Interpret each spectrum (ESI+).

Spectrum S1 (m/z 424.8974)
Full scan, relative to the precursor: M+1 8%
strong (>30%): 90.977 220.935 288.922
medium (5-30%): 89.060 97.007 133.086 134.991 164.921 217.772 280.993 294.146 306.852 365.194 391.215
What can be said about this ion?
Likely inorganic or metal-containing ion. This scan alone may not settle the call. Retention time: 30 s. Energy setting: 27.5.

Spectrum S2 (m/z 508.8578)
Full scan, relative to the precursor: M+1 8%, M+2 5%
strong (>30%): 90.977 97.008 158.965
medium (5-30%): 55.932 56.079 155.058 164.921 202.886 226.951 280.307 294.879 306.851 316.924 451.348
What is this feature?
Likely inorganic or metal-containing ion. Retention time: 21 s. Energy setting: 27.5.

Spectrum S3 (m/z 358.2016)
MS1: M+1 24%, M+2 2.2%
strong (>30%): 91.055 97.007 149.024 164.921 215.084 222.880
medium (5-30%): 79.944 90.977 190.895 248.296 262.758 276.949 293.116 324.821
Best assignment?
Best ion formula, uncertain: C21H28NO4+. This scan alone may not settle the call. Some main peaks are unassigned, so the spectrum may be mixed. Retention time: 22 s. Energy setting: 27.5.

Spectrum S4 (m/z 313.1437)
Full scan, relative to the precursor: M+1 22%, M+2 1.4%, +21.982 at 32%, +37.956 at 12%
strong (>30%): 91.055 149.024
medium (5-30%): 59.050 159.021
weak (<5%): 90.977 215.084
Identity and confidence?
[M+H]+ of C19H20O4; probably Benzyl butyl phthalate, CCCCOC(=O)c1ccccc1C(=O)OCc1ccccc1 or a near isomer. Retention time: 34 s. Energy setting: 27.5.
Fragment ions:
59.050 C3H7O+
91.055 C7H7+
149.024 C8H5O3+
Possible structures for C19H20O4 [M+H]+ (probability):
0.83 Benzyl butyl phthalate, CCCCOC(=O)c1ccccc1C(=O)OCc1ccccc1
0.17 none of these

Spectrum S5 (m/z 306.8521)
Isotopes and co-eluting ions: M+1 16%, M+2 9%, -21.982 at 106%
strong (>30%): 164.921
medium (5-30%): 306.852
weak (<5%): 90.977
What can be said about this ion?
Likely inorganic or metal-containing ion. Retention time: 37 s. Energy setting: 27.5.

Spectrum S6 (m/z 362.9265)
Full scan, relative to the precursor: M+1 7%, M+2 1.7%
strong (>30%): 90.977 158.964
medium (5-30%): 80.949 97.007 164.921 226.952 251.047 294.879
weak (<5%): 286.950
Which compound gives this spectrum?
Likely inorganic or metal-containing ion. Retention time: 23 s. Energy setting: 27.5.

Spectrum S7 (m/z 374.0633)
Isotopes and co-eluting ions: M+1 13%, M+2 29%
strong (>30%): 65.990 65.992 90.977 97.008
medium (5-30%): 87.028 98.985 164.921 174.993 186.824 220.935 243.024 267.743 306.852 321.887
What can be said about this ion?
Likely inorganic or metal-containing ion. This scan alone may not settle the call. Retention time: 25 s. Energy setting: 27.5.

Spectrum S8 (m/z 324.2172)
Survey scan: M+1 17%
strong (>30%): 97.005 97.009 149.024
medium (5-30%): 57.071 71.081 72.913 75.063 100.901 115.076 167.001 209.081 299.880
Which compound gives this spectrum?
Composition C18H30NO4+; not identified further. This scan alone may not settle the call. Some main peaks are unassigned, so the spectrum may be mixed. Retention time: 22 s. Energy setting: 27.5.

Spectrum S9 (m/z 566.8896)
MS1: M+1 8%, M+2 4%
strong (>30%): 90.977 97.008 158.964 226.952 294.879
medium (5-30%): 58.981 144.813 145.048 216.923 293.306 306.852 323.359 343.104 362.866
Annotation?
Likely inorganic or metal-containing ion. Retention time: 21 s. Energy setting: 27.5.

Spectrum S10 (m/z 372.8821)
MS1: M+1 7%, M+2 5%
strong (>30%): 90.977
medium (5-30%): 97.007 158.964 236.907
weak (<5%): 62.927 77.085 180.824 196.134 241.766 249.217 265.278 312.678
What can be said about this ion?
Likely inorganic or metal-containing ion. Retention time: 28 s. Energy setting: 27.5.

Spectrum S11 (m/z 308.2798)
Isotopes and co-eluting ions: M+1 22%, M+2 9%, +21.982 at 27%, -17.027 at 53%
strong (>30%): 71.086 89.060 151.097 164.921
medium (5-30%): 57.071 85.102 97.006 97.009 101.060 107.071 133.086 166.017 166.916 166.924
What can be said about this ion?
C16H38NO4+; most likely C16H34O4 as [M+NH4]+. No structure assigned. Likely class: Organooxygen compounds. Retention time: 21 s. Energy setting: 27.5.
Fragment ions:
57.071 C4H9+
71.086 C5H11+
85.102 C6H13+
101.060 C5H9O2+
107.071 C4H11O3+
151.097 C6H15O4+
Possible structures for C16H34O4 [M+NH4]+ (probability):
0.21 2-[2-(2-decoxyethoxy)ethoxy]ethanol, CCCCCCCCCCOCCOCCOCCO
0.16 2-[2-(2-decan-2-yloxyethoxy)ethoxy]ethanol, CCCCCCCCC(C)OCCOCCOCCO
0.03 2-[2-[2-(3-methylnonoxy)ethoxy]ethoxy]ethanol, CCCCCCC(C)CCOCCOCCOCCO
0.03 2-[2-(2-decan-3-yloxyethoxy)ethoxy]ethanol, CCCCCCCC(CC)OCCOCCOCCO
0.57 none of these

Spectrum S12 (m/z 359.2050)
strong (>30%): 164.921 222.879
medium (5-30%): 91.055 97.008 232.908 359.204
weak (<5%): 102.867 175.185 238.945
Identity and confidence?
Best ion formula, uncertain: C21H28NO4+. The selected precursor is its M+1 isotope peak. The spectrum may be mixed. Retention time: 26 s. Energy setting: 27.5.

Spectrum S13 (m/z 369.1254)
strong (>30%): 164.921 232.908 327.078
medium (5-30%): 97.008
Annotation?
Composition C21H22O4P+; not identified further. This scan alone may not settle the call. Some main peaks are unassigned, so the spectrum may be mixed. The spectrum may be mixed. Retention time: 32 s. Energy setting: 27.5.

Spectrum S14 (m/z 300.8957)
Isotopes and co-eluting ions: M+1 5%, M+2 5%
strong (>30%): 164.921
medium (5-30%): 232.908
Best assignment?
Likely inorganic or metal-containing ion. Retention time: 34 s. Energy setting: 27.5.

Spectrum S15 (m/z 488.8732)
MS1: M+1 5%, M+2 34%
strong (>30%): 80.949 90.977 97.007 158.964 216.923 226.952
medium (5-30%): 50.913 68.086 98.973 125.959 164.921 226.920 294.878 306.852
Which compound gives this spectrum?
Likely inorganic or metal-containing ion. Retention time: 21 s. Energy setting: 27.5.

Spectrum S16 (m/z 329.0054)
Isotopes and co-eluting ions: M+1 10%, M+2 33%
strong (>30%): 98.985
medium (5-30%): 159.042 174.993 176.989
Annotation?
Best ion formula, uncertain: C9H19Cl3O4P+. The selected precursor is its M+2 isotope peak. Retention time: 35 s. Energy setting: 27.5.

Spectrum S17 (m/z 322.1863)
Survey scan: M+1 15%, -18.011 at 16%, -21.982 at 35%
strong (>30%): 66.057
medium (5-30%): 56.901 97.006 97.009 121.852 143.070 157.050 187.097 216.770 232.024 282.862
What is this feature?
Small ions: 143.070 C7H11O3+. Retention time: 27 s. Energy setting: 27.5.

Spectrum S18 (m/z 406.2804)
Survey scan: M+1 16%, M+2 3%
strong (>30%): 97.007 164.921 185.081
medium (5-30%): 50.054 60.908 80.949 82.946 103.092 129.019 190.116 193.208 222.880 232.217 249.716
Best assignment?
Best ion formula, uncertain: C20H40NO7+. Some main peaks are unassigned, so the spectrum may be mixed. Retention time: 36 s. Energy setting: 27.5.

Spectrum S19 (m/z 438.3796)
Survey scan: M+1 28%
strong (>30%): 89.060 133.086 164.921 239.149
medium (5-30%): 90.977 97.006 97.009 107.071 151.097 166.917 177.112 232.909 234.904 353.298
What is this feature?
C23H52NO6+; most likely C23H48O6 as [M+NH4]+. No structure assigned. Likely class: Organooxygen compounds. Retention time: 28 s. Energy setting: 27.5.
Fragment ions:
107.071 C4H11O3+
151.097 C6H15O4+
239.149 C10H23O6+
Possible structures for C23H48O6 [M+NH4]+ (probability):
0.15 2-[2-[2-[2-(2-tridecoxyethoxy)ethoxy]ethoxy]ethoxy]ethanol, CCCCCCCCCCCCCOCCOCCOCCOCCOCCO
0.08 CCCCCCCCCCCC(C)OCCOCCOCCOCCOCCO (in silico)
0.77 none of these

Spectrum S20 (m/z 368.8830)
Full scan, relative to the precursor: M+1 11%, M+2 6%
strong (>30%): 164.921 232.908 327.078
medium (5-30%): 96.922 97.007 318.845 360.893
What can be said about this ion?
Likely inorganic or metal-containing ion. Retention time: 24 s. Energy setting: 27.5.

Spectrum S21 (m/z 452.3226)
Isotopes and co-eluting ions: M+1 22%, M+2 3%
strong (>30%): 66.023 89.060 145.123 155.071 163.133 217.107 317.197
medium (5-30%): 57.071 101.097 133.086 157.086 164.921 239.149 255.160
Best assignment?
[M+NH4]+ of C22H42O8; best candidate, uncertain: Bis[2-(2-butoxyethoxy)ethyl] hexandioate, CCCCOCCOCCOC(=O)CCCCC(=O)OCCOCCOCCCC. Retention time: 23 s. Energy setting: 27.5.
Fragment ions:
57.071 C4H9+
89.060 C4H9O2+
101.097 C6H13O+
133.086 C6H13O3+
145.123 C8H17O2+
155.071 C8H11O3+
157.086 C8H13O3+
163.133 C8H19O3+
217.107 C10H17O5+
239.149 C10H23O6+
Possible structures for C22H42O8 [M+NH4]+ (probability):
0.69 Bis[2-(2-butoxyethoxy)ethyl] hexandioate, CCCCOCCOCCOC(=O)CCCCC(=O)OCCOCCOCCCC
0.31 none of these

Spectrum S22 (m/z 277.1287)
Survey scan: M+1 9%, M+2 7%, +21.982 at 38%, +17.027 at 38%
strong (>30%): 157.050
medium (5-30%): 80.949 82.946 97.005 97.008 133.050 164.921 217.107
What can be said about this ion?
[M+H]+ of C12H20O7, probably Triethyl citrate, CCOC(=O)CC(O)(CC(=O)OCC)C(=O)OCC. Likely class: Carboxylic acids and derivatives. Retention time: 22 s. Energy setting: 27.5.
Fragment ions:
133.050 C5H9O4+
157.050 C7H9O4+
217.107 C10H17O5+ (loss of C2H4O2)
Possible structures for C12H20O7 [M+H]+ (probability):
0.85 Triethyl citrate, CCOC(=O)CC(O)(CC(=O)OCC)C(=O)OCC
0.15 none of these

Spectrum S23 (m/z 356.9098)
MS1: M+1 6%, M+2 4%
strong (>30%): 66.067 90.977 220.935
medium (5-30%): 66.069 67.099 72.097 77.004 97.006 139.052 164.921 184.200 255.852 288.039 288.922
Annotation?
Likely inorganic or metal-containing ion. Retention time: 29 s. Energy setting: 27.5.

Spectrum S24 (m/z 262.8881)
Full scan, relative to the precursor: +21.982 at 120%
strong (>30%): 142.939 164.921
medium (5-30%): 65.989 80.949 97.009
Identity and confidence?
Likely inorganic or metal-containing ion. Retention time: 28 s. Energy setting: 27.5.

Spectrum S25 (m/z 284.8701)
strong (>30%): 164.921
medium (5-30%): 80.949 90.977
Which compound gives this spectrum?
Likely inorganic or metal-containing ion. The spectrum may be mixed. Retention time: 36 s. Energy setting: 27.5.

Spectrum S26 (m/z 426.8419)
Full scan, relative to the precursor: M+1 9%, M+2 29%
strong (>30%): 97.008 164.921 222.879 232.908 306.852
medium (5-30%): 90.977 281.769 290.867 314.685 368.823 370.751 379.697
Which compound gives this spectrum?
Likely inorganic or metal-containing ion. Retention time: 32 s. Energy setting: 27.5.

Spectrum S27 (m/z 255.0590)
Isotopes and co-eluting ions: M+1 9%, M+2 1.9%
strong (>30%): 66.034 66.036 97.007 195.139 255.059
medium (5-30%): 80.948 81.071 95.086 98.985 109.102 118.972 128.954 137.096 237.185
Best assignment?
Small ions: 66.034 C4H4N+. Retention time: 26 s. Energy setting: 27.5.

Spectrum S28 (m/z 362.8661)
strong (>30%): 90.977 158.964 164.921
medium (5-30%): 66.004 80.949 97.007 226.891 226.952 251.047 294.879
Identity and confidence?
Likely inorganic or metal-containing ion. The spectrum may be mixed. Retention time: 32 s. Energy setting: 27.5.

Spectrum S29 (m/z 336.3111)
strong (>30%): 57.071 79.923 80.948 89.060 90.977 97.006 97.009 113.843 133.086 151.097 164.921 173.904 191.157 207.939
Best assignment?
Composition C18H42NO4+; not identified further. This scan alone may not settle the call. Some main peaks are unassigned, so the spectrum may be mixed. The spectrum may be mixed. Retention time: 20 s. Energy setting: 27.5.

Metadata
Sample origin: Homo sapiens
MS platform: Thermo Q Exactive Orbitrap
Run details: extract: ACN phase; material: Adipocyte spheroids; strain: TERT-hWA; treatment: adipogenic differentiation cocktail; time: day 6; method: ACN phase; reversed phase C18; positive mode
Dataset: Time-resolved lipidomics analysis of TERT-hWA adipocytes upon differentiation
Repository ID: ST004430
